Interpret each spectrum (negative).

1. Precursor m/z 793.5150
very strong [> 50 %]: m/z 793.515
strong [15–50 %]: m/z 225.003
medium [4–15 %]: m/z 277.219, 537.274 [C25H45O10S-], 538.289
weak [≤ 4 %]: m/z 107.021, 114.028, 206.998, 224.850, 255.233 [C16H31O2-], 279.247, 280.228, 332.315, 791.511
Identity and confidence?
Likely the lipid SQDG 32:0 (C41H78O12S, [M-H]-). Retention 235 s. Energy setting: 20.

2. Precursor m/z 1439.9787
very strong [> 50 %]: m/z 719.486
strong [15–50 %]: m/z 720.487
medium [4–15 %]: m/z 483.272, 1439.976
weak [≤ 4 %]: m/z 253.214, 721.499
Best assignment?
Composition C76H145O20P2-; not identified further. Another ion of the same compound would help confirm this. Some main peaks are unassigned, so the spectrum may be mixed. Retention 235 s. Energy setting: 20.

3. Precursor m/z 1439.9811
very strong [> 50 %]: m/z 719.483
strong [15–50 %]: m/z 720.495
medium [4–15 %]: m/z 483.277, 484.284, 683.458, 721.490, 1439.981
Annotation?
Composition C76H145O20P2-; not identified further. Another ion of the same compound would help confirm this. Some main peaks are unassigned, so the spectrum may be mixed. Retention 236 s. Energy setting: 20.

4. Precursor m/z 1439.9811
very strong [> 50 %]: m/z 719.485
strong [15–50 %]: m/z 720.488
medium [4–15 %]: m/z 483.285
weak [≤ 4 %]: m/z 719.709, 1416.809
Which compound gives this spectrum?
Composition C76H145O20P2-; not identified further. Another ion of the same compound would help confirm this. Some main peaks are unassigned, so the spectrum may be mixed. Retention 237 s. Energy setting: 20.

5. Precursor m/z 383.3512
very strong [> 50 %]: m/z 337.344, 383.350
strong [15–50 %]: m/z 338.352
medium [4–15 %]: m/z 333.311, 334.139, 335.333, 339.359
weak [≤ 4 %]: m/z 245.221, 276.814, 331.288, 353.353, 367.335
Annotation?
Composition C24H47O3-; not identified further. A better scan would help confirm this. Retention 243 s. Energy setting: 20.

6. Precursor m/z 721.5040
very strong [> 50 %]: m/z 255.233 [C16H31O2-], 721.510 [precursor]
strong [15–50 %]: m/z 256.239
medium [4–15 %]: m/z 152.991, 255.313
What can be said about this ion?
Best ion formula, uncertain: C38H74O10P-. Retention 244 s. Energy setting: 20.

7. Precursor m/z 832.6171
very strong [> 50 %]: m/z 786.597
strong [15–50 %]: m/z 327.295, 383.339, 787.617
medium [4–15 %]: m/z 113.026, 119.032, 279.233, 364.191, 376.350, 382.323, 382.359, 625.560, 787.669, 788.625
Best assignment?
Best ion formula, uncertain: C45H86NO12-. Some main peaks are unassigned, so the spectrum may be mixed. Retention 264 s. Energy setting: 20.

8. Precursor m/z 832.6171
very strong [> 50 %]: m/z 382.337, 786.609 [C44H84NO10- (loss of CH2O2)], 787.619
strong [15–50 %]: m/z 101.022
medium [4–15 %]: m/z 113.024 [C5H5O3-], 119.038, 179.054, 281.282, 311.304, 327.295, 392.000, 624.578 [C42H74NO2-], 788.599, 795.562
Identity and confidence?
Composition C45H86NO12-; not identified further. A better scan would help confirm this. Retention 264 s. Energy setting: 20.

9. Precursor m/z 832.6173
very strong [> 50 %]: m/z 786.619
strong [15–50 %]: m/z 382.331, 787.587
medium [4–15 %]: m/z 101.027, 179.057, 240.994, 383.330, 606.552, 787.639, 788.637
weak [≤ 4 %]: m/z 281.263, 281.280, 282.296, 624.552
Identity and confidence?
Composition C45H86NO12-; not identified further. Retention 265 s. Energy setting: 20.

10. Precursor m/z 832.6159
very strong [> 50 %]: m/z 786.615 [C44H84NO10- (loss of CH2O2)]
strong [15–50 %]: m/z 119.038, 382.334 [C23H44NO3-], 787.611
medium [4–15 %]: m/z 119.028, 119.146, 161.050, 179.055 [C6H11O6-], 180.063, 383.328, 383.349, 626.537 [C37H72NO6-], 786.970, 788.616
Best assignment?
Composition C45H86NO12-; not identified further. A better scan would help confirm this. Retention 266 s. Energy setting: 20.

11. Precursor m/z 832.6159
very strong [> 50 %]: m/z 786.602, 787.615
strong [15–50 %]: m/z 179.048, 382.330 [C23H44NO3-], 624.585, 788.631 [C44H86NO10- (loss of CO2)]
medium [4–15 %]: m/z 101.021, 114.028, 119.044, 143.030, 383.332, 625.560 [C42H73O3-], 786.671, 788.244
Which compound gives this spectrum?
Composition C45H86NO12-; not identified further. A better scan would help confirm this. Retention 266 s. Energy setting: 20.

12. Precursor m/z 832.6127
very strong [> 50 %]: m/z 786.608 [C44H84NO10- (loss of CH2O2)], 787.615
strong [15–50 %]: m/z 179.054, 281.248 [C18H33O2-], 382.328, 771.578, 788.606
medium [4–15 %]: m/z 113.026 [C5H5O3-], 117.943, 282.259, 283.265 [C18H35O2-], 512.132, 606.538, 773.583
What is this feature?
Best ion formula, uncertain: C45H86NO12-. Retention 268 s. Energy setting: 20.

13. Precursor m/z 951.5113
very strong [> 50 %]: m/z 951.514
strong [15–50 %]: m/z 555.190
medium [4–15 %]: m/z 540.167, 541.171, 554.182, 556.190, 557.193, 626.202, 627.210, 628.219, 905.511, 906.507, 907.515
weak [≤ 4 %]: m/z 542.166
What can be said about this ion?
Mass differences fit CO2 to 907.515, CH2O2 to 905.511. No formula scored well. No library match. Retention 273 s. Energy setting: 20.

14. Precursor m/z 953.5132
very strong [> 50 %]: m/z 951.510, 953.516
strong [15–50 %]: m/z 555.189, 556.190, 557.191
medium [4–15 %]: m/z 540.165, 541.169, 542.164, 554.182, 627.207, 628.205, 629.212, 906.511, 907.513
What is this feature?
Mass differences fit CH2O2 to 907.513. No formula scored well. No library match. Retention 273 s. Energy setting: 20.

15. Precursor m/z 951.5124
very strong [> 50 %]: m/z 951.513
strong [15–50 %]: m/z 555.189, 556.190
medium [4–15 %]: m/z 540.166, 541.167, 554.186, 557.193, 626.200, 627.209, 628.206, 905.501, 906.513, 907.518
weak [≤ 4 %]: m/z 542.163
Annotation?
Mass differences fit CO2 to 907.518, CH2O2 to 905.501. No formula scored well. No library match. Retention 274 s. Energy setting: 20.

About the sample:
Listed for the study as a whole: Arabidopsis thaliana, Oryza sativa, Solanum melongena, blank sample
Instrument: Waters XEVO-G2QTOF
Dataset: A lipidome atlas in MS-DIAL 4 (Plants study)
